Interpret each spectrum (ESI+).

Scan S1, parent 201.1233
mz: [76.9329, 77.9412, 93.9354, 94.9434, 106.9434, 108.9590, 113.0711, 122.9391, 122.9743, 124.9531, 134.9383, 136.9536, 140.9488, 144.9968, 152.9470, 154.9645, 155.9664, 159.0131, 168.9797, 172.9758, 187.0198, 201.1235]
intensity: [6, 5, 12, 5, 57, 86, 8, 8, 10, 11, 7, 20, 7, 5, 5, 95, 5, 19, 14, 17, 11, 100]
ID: Reads as inorganic or metal-containing ion. Confidence 0.80. Elutes at 12.5 min.

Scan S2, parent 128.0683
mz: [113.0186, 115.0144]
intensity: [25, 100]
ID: Composition C4H11NNaO2+; not identified further. This ion alone may not settle the call. Much of the strong signal is not assigned to this ion. Elutes at 12.5 min.

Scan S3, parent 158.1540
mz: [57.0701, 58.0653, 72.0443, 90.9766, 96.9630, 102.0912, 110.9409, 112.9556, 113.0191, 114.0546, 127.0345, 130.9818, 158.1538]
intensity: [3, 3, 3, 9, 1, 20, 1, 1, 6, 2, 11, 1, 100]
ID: Tentative composition C9H20NO+. Confidence 0.67. Elutes at 12.5 min.
Fragment ions: 158.1538: C9H20NO+ (precursor) | 102.0912: C5H12NO+ (C4H8 lost) | 72.0443: C3H6NO+ (C6H14 lost) | 58.0653: C3H8N+ | 57.0701: C4H9+

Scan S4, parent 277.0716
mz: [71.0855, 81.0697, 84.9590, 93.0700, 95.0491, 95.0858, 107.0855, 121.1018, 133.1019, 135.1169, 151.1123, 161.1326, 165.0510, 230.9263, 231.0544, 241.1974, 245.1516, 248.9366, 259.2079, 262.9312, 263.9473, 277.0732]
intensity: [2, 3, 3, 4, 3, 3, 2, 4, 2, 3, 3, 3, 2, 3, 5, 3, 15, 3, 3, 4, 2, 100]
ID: Formula: undetermined. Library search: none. Elutes at 12.5 min.

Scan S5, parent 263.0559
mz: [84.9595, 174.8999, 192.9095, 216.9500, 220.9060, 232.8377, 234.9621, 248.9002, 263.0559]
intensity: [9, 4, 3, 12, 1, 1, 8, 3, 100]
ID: Reads as inorganic or metal-containing ion. Confidence 0.80. Elutes at 12.5 min.

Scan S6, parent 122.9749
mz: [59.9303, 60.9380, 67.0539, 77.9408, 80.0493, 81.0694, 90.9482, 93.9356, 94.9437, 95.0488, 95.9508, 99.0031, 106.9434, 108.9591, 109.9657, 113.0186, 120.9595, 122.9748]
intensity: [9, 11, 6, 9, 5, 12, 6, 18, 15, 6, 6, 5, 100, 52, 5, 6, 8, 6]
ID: Reads as inorganic or metal-containing ion. Confidence 0.80. Elutes at 12.5 min.

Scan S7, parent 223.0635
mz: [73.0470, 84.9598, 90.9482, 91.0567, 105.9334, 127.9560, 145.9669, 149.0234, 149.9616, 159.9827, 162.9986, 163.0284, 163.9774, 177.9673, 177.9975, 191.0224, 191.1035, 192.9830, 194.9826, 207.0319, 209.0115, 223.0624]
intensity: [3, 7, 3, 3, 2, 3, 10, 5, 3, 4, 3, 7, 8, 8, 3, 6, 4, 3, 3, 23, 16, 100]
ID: Formula: undetermined. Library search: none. Elutes at 12.5 min.

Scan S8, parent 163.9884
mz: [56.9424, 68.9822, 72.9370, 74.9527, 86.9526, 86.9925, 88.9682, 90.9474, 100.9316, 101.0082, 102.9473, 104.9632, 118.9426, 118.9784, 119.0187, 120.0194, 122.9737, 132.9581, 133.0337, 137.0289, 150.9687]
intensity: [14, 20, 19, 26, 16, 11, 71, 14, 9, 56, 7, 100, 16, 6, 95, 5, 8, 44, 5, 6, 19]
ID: Reads as inorganic or metal-containing ion. Confidence 0.80. Elutes at 12.5 min.

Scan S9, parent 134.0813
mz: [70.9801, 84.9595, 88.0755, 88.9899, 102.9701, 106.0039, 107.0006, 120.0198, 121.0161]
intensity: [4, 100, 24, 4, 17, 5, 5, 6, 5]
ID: Tentative composition C5H12NO3+. This spectrum alone may not be enough to confirm it. Much of the strong signal is not assigned to this ion. Elutes at 12.5 min.

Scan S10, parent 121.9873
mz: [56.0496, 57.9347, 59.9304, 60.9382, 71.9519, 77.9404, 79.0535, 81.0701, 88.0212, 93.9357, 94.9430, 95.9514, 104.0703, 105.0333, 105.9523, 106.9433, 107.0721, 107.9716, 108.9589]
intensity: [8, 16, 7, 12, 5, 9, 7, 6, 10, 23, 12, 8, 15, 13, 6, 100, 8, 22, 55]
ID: Reads as inorganic or metal-containing ion. Confidence 0.80. Elutes at 12.5 min.

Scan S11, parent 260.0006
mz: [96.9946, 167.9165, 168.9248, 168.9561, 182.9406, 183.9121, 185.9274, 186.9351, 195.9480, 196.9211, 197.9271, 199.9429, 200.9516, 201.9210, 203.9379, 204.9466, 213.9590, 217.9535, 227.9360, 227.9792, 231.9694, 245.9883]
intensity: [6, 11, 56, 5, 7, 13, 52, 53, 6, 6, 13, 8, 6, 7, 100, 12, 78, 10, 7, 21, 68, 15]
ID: Reads as inorganic or metal-containing ion. Confidence 0.80. Elutes at 12.5 min.

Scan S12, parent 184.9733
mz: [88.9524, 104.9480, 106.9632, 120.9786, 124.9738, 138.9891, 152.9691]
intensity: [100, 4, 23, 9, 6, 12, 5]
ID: Reads as inorganic or metal-containing ion. Confidence 0.80. Elutes at 12.5 min.

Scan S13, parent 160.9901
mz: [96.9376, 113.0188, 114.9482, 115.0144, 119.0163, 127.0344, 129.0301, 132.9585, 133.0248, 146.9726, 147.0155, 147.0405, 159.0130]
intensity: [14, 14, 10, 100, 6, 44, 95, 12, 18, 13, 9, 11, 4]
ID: Reads as magnesium adduct ion (MgC7H5OS+). Confidence 0.63. Elutes at 12.5 min.

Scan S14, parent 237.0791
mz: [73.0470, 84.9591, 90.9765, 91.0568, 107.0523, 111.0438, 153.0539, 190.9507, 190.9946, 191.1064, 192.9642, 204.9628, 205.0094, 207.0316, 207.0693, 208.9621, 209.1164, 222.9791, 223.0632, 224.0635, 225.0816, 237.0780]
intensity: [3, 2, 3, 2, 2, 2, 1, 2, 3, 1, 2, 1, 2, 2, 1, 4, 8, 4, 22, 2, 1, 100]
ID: Reads as siloxane background ion. Confidence 0.95. Elutes at 12.5 min.

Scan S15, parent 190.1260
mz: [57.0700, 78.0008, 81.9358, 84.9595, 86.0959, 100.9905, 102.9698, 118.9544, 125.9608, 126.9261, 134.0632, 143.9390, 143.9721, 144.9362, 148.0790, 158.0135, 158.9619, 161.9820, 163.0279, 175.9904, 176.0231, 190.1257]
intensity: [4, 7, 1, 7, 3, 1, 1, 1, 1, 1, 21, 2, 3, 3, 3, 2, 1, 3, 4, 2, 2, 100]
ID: Tentative composition C9H20NOS+. Confidence 0.82. Elutes at 12.5 min.
Fragment ions: 190.1257: C9H20NOS+ (precursor) | 148.0790: C6H14NOS+ (C3H6 lost) | 134.0632: C5H12NOS+ (C4H8 lost) | 86.0959: C5H12N+ | 78.0008: CH4NOS+ | 57.0700: C4H9+

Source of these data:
Sample origin: Mus musculus
Mass spectrometer: Q Exactive HF
Study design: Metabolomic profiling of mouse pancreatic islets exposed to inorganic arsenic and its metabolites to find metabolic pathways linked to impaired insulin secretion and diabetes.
Run details: material: pancreatic islets
Study: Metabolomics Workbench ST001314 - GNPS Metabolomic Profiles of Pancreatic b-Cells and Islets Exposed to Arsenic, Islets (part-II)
